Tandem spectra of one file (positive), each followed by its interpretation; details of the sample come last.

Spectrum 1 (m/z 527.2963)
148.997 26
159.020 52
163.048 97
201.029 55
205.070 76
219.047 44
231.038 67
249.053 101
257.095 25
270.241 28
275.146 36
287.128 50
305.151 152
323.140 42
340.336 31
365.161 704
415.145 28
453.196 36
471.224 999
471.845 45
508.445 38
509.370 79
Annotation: Ion formula probably C31H43O7+. This scan alone may not settle the call. RT = 27.7 min

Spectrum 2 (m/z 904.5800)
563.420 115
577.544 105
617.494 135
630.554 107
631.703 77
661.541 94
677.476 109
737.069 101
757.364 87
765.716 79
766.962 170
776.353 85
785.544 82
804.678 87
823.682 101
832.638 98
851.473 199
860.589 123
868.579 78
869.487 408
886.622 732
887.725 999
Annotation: Ion formula probably C47H87NO13P+. This scan alone may not settle the call. Much of the strong signal is not assigned to this ion. RT = 27.6 min

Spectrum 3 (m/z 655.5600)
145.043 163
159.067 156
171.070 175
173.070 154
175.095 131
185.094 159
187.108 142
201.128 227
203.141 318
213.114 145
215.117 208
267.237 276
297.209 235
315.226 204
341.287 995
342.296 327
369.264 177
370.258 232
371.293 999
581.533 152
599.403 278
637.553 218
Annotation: Ion formula probably C43H75O4+. This scan alone may not settle the call. RT = 27.8 min

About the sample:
Organism or sample type: Homo sapiens
Instrument: LTQ Orbitrap Velos
Preparation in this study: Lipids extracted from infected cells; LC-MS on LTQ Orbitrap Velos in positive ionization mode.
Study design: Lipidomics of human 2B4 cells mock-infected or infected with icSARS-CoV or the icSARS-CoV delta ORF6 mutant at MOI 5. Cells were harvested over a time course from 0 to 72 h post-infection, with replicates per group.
Dose: MOI 5
Treatment: icSARS-CoV delta ORF6 mutant infection
Time: 36 h post-infection
Method: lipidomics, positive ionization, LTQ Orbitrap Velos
Material: cells
Strain: 2B4
Dataset: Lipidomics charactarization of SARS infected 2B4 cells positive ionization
Keywords: proteomics
MassIVE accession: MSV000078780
